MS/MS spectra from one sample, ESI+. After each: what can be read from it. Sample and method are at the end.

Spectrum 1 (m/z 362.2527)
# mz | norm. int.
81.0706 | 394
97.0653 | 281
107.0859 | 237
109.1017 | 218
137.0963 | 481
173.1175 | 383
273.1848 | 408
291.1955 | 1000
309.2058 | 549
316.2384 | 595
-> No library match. No formula scored well. Low-mass fragments fit 137.0963 C9H13O+, 97.0653 C6H9O+, 81.0706 C6H9+. RT 4.9 min.

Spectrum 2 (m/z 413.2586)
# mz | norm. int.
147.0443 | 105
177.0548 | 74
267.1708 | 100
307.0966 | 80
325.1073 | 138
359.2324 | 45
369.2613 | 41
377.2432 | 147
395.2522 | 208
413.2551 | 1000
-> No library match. No formula scored well. RT 5.0 min.

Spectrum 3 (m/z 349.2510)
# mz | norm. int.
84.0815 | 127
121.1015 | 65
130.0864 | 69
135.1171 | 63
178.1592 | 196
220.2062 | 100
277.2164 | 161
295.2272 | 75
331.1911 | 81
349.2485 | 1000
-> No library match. No formula scored well. Low-mass fragments fit 130.0864 C6H12NO2+, 121.1015 C9H13+, 84.0815 C5H10N+. Commonly read as 84.0815 (lysine or pipecolate immonium), though other structures fit. RT 5.0 min.

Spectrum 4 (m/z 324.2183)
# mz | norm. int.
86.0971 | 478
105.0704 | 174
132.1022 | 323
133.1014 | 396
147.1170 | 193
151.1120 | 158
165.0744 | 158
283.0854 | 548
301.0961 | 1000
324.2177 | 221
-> Fragment formulas: 151.1120 C10H15O+, 147.1170 C11H15+, 133.1014 C10H13+, 132.1022 C6H14NO2+, 105.0704 C8H9+, 86.0971 C5H12N+. Likely formula C18H29NO4 ([M+H]+, ion C18H30NO4+). Class: Carboxylic acids and derivatives. RT 5.0 min.
Chance of each structure for C18H29NO4 [M+H]+: JA-L-Ile, CCC=CCC1C(=O)CCC1CC(=O)NC(C(=O)O)C(C)CC: 0.30 | CCC=CCC1C(=O)CCC1CC(=O)NC(CC(C)C)C(=O)O: 0.30 | CCC=CCC1C(=O)CCC1CC(=O)NC(C(=O)OC)C(C)C: 0.03 | other: 0.37

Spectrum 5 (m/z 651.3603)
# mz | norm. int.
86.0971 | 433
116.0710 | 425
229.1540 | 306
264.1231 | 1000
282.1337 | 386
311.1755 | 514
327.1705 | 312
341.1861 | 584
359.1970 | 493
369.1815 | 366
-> Likely formula C32H50N4O10 ([M+H]+, ion C32H51N4O10+). Class: Carboxylic acids and derivatives. RT 5.0 min.

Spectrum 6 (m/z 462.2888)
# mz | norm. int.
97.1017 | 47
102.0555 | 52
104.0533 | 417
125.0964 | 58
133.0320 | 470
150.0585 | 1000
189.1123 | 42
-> Ion formula probably C23H44NO6S+. RT 5.0 min.

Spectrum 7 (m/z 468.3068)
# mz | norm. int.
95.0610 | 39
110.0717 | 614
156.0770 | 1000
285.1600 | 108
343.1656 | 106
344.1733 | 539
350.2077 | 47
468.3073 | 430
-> Likely formula C24H41N3O6 ([M+H]+, ion C24H42N3O6+). Class: Carboxylic acids and derivatives. A better scan would help confirm this. RT 5.1 min.

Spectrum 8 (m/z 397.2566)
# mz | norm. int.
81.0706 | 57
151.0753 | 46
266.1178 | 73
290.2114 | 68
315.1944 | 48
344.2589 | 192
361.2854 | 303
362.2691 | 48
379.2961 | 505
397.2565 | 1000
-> Ion formula probably C20H38NaO6+. This ion alone may not settle the call. RT 5.1 min.

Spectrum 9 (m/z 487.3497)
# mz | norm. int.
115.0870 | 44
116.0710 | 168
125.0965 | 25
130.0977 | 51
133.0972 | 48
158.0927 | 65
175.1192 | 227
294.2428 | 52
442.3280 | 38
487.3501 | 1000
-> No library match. Formula candidates: C24H47N4O6+ (96% of fragment height). Top candidate: [M+H]+ of C24H46N4O6. If C24H47N4O6+: fragment formulas: 294.2428 C18H32NO2+, 175.1192 C6H15N4O2+, 158.0927 C6H12N3O2+, 133.0972 C5H13N2O2+, 130.0977 C5H12N3O+, 116.0710 C5H10NO2+. Precursor loses CH3NO to 442.3280. RT 5.1 min.

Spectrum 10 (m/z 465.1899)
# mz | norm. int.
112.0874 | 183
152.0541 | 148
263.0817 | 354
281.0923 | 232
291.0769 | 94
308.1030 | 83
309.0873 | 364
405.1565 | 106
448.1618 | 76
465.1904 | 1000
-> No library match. No formula scored well. RT 5.1 min.

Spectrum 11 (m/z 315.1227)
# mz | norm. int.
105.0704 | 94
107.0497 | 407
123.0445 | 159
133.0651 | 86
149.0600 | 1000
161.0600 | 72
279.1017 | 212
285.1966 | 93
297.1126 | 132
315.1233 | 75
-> Likely formula C18H18O5 ([M+H]+, ion C18H19O5+). Class: Furanoid lignans. RT 5.1 min.
Chance of each structure for C18H18O5 [M+H]+: 4-Hydroxyenterolactone, O=C1OCC(Cc2cccc(O)c2)C1Cc1ccc(O)c(O)c1: 0.23 | 4'-Hydroxyenterolactone, O=C1OCC(Cc2ccc(O)c(O)c2)C1Cc1cccc(O)c1: 0.20 | 5-Hydroxyenterolactone, O=C1OCC(Cc2cccc(O)c2)C1Cc1cc(O)cc(O)c1: 0.06 | 2'-Hydroxyenterolactone, O=C1OCC(Cc2cccc(O)c2O)C1Cc1cccc(O)c1: 0.05 | other: 0.46

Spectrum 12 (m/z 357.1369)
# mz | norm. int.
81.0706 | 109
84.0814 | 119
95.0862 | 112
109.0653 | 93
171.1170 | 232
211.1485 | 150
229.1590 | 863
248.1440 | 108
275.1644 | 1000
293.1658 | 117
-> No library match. No formula scored well. Low-mass fragments fit 171.1170 C13H15+, 95.0862 C7H11+, 84.0814 C5H10N+. RT 5.1 min.

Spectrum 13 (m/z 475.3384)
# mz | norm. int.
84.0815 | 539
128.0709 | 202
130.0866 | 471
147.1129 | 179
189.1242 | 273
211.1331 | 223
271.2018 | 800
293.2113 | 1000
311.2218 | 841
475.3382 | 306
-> Assigned ions: 311.2218 C18H31O4+, 271.2018 C14H27N2O3+. Ion formula probably C24H47N2O7+. RT 5.1 min.

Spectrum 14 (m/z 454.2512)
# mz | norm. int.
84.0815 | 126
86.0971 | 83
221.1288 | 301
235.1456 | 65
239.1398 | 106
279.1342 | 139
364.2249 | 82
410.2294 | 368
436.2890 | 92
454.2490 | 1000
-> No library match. No formula scored well. Low-mass fragments fit 86.0971 C5H12N+, 84.0815 C5H10N+. Commonly read as 86.0971 (leucine or isoleucine immonium), 84.0815 (lysine or pipecolate immonium), though other structures fit. RT 5.2 min.

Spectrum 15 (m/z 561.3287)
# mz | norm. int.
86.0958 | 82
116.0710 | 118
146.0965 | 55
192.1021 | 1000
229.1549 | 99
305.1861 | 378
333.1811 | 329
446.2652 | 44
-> Ion formula probably C29H45N4O7+. RT 5.2 min.

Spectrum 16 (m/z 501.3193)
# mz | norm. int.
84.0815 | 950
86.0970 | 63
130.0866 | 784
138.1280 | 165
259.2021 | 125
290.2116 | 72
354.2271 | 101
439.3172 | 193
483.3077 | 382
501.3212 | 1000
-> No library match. Formula candidates: C25H45N2O8+ (97% of fragment height). Precursor loses H2O to 483.3077. Low-mass fragments fit 138.1280 C9H16N+, 130.0866 C6H12NO2+, 84.0815 C5H10N+. Commonly read as 84.0815 (lysine or pipecolate immonium), though other structures fit. RT 5.2 min.

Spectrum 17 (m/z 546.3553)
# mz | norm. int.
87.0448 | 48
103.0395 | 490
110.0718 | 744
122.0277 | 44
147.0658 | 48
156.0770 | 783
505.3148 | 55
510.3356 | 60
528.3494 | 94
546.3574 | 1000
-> Ion formula probably C30H48N3O6+. A better scan would help confirm this. RT 5.2 min.
Chance of each structure for C30H47N3O6 [M+H]+: His-CA, CC(CCC(=O)NC(Cc1cnc[nH]1)C(=O)O)C1CCC2C3C(O)CC4CC(O)CCC4(C)C3CC(O)C12C: 0.09 | His-bMCA, CC(CCC(=O)NC(Cc1cnc[nH]1)C(=O)O)C1CCC2C3C(O)C(O)C4CC(O)CCC4(C)C3CCC12C (in silico): 0.05 | other: 0.86

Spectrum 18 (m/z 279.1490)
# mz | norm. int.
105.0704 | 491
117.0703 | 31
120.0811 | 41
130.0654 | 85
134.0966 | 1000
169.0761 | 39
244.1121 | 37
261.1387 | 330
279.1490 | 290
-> Fragments: 134.0966 C9H12N+, 105.0704 C8H9+. [M+H]+ of C18H18N2O, probably 1-(1H-indol-3-yl)-2-(2-phenylethylamino)ethanone, O=C(CNCCc1ccccc1)c1c[nH]c2ccccc12. Class: Indoles and derivatives. RT 5.2 min.
Chance of each structure for C18H18N2O [M+H]+: 1-(1H-indol-3-yl)-2-(2-phenylethylamino)ethanone, O=C(CNCCc1ccccc1)c1c[nH]c2ccccc12: 0.75 | other: 0.25

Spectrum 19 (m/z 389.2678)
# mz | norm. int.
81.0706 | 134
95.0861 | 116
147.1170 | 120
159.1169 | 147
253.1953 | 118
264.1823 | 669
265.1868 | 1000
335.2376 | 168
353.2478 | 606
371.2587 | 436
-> Ion formula probably C24H37O4+. Class: Steroids and steroid derivatives. RT 5.3 min.

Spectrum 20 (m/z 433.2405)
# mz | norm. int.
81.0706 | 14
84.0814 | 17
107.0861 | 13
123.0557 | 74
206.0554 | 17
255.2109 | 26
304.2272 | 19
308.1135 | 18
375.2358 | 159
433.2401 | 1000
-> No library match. No formula scored well. Low-mass fragments fit 123.0557 C6H7N2O+, 84.0814 C5H10N+, 81.0706 C6H9+. RT 5.3 min.

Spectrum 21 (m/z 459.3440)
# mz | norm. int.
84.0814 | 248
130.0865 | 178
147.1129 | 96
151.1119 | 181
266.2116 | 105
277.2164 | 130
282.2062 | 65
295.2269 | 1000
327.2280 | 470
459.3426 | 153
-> Ion formula probably C24H47N2O6+. A better scan would help confirm this. RT 5.3 min.

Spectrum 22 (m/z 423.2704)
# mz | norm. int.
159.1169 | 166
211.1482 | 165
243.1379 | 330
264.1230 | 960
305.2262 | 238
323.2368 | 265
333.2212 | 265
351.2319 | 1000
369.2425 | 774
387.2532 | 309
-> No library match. No formula scored well. Low-mass fragments fit 159.1169 C12H15+. RT 5.3 min.

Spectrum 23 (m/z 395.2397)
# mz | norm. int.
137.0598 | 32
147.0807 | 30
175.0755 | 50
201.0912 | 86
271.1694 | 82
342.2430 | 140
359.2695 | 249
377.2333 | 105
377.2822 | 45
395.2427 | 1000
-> Likely formula C20H36O6 ([M+Na]+, ion C20H36NaO6+). RT 5.3 min.

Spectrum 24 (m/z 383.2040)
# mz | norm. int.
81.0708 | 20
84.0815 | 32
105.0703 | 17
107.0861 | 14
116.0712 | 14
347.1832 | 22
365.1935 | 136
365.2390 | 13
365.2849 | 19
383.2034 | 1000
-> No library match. No formula scored well. Precursor loses H2O to 365.1935, 2 H2O to 347.1832. Low-mass fragments fit 105.0703 C8H9+, 84.0815 C5H10N+, 81.0708 C6H9+. Commonly read as 84.0815 (lysine or pipecolate immonium), though other structures fit. RT 5.3 min.

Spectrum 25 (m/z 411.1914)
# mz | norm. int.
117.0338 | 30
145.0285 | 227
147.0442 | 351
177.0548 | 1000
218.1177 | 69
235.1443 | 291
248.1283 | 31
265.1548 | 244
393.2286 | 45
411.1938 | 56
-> [M+H]+ of C23H26N2O5, probably COc1cc(C=CC(=O)NCCCCNC(=O)C=Cc2ccc(O)cc2)ccc1O. Class: Cinnamic acids and derivatives. RT 5.3 min.
Chance of each structure for C23H26N2O5 [M+H]+: COc1cc(C=CC(=O)NCCCCNC(=O)C=Cc2ccc(O)cc2)ccc1O: 0.70 | Coumaroyl feruloylputrescine, COc1cc(C=CC(=O)N(CCCCN)C(=O)C=Cc2ccc(O)cc2)ccc1O: 0.04 | other: 0.26

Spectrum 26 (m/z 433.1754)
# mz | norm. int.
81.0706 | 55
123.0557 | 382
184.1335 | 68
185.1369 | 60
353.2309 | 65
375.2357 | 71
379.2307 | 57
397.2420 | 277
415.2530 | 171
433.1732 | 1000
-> Ion formula probably C23H26N2NaO5+. This ion alone may not settle the call. RT 5.3 min.

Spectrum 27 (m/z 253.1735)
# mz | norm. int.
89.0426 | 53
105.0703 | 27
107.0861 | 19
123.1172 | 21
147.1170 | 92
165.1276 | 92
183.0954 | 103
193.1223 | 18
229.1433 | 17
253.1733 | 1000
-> Ion formula C14H25N2S+; adduct and structure open. A better scan would help confirm this. RT 5.3 min.
Chance of each structure for C14H24N2S [M+H]+: CCC(CC)N(CCCSC)c1ccccn1 (in silico): 0.12 | other: 0.88

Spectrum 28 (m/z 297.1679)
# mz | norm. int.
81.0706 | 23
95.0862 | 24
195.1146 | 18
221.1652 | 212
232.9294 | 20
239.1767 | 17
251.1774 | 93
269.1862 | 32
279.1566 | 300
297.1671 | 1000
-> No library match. No formula scored well. Precursor loses H2O to 279.1566. Low-mass fragments fit 95.0862 C7H11+, 81.0706 C6H9+. RT 5.4 min.

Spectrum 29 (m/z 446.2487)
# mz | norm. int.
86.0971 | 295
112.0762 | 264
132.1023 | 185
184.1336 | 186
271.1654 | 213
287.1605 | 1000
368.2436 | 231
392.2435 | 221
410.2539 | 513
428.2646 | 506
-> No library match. No formula scored well. Low-mass fragments fit 132.1023 C6H14NO2+, 112.0762 C6H10NO+, 86.0971 C5H12N+. Commonly read as 86.0971 (leucine or isoleucine immonium), though other structures fit. RT 5.4 min.

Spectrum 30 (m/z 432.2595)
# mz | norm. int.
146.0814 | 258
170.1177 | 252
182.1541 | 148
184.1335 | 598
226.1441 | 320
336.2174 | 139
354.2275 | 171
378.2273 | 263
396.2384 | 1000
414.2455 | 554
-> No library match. No formula scored well. Precursor loses 2 H2O to 396.2384, 3 H2O to 378.2273. Low-mass fragments fit 146.0814 C6H12NO3+. RT 5.4 min.

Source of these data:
Species: Mus musculus
Instrument: Q Exactive
Preparation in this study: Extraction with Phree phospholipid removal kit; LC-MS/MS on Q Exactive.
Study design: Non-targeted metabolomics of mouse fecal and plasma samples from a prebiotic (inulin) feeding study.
Material: feces
Treatment: inulin prebiotic
Extract: Phree phospholipid removal kit
Title: Plasma and Fecal Samples
Accession: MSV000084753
